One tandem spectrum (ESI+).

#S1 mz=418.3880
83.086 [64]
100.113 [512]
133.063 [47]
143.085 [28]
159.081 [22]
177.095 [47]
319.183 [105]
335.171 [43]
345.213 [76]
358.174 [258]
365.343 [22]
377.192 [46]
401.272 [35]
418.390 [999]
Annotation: Low-mass fragments fit 100.113 C6H14N+, 83.086 C6H11+. Retention 1.8 min.

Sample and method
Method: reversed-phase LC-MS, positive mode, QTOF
Run type: pooled QC
Study: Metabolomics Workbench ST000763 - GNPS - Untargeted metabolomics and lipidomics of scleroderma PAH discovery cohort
